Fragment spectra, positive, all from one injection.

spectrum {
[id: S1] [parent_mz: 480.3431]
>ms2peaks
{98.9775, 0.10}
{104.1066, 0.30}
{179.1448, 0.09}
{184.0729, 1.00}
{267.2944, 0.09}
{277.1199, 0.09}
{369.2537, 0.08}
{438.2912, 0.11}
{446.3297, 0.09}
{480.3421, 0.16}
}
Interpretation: Ion C24H51NO6P+, likely [M+H]+ of C24H50NO6P; structure open. RT = 5.8 min.
Annotated peaks: 480.3421 precursor | 369.2537 C21H38O3P+ | 184.0729 C5H15NO4P+ | 104.1066 C5H14NO+
Possible structures for C24H50NO6P [M+H]+ (probability): CCCCCCCCCCCCCCCC1OCC(COP(=O)([O-])OCC[N+](C)(C)C)O1, p=20% | something else, p=80%

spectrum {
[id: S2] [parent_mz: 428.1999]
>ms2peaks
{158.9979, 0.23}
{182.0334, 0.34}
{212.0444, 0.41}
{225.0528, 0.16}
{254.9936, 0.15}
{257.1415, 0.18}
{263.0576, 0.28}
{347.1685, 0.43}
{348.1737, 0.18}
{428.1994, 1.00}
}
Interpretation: No annotation. RT = 5.7 min

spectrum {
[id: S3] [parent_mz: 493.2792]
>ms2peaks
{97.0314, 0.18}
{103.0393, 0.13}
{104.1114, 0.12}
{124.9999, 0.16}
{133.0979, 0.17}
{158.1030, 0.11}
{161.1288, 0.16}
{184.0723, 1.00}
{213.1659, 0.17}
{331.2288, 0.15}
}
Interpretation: Neutral losses: C6H10O5 to 331.2288. Small ions: 103.0393 C4H7O3+. RT = 5.5 min

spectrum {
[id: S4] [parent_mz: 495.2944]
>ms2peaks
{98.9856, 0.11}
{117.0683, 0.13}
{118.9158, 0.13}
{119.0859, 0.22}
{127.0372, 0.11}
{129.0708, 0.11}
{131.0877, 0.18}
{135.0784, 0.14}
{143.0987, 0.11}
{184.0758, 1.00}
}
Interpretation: Small ions: 129.0708 C10H9+, 119.0859 C9H11+. RT = 5.6 min

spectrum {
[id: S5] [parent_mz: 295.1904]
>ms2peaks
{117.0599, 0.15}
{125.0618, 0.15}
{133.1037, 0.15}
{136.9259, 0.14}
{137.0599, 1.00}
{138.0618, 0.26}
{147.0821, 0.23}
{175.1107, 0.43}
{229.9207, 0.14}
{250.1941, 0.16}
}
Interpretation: Ion C17H27O4+, likely [M+H]+ of C17H26O4; structure open. RT = 5.6 min.
Annotated peaks: 175.1107 C12H15O+ | 137.0599 C8H9O2+

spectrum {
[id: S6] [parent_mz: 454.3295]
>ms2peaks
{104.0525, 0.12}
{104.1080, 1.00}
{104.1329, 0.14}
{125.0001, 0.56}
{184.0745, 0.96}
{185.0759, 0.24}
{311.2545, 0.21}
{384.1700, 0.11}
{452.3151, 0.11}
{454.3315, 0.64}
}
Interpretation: Ion C22H49NO6P+, likely [M+H]+ of C22H48NO6P; structure open. Class: Glycerophospholipids. RT = 5.6 min.
Annotated peaks: 454.3315 precursor | 125.0001 C2H6O4P+ | 104.1080 C5H14NO+

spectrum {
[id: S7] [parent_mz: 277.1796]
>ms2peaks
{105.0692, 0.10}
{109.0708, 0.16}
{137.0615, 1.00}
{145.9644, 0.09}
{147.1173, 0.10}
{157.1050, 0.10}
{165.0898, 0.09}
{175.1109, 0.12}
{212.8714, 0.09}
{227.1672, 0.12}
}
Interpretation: Ion C17H25O3+, likely [M+H]+ of C17H24O3; structure open. Much of the strong signal is not assigned to this ion. RT = 5.6 min

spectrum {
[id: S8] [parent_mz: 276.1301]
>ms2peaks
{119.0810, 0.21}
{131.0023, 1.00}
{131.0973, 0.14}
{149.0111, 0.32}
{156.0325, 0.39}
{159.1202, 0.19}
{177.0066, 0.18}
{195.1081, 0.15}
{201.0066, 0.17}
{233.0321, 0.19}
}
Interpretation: Small ions: 119.0810 C4H11N2O2+. RT = 5.7 min

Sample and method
Source: Oculina patagonica
MS platform: maXis
Study design: Oculina patagonica corals and the pathogens Vibrio mediterranei and Vibrio coralliilyticus were studied alone and together, in petri-dish cultures and in coral experiments at 20 and 28 °C. Corals were uninfected, infected, or exposed to vibrios enclosed in dialysis membranes. The aim was to see how Vibrio competition changes coral metabolomes.
Sample metadata: material: coral tissue; method: C18 reversed phase, ESI positive, maXis Q-TOF; setting: 20 °C; treatment: coral with the two vibrios in separate membranes
Dataset: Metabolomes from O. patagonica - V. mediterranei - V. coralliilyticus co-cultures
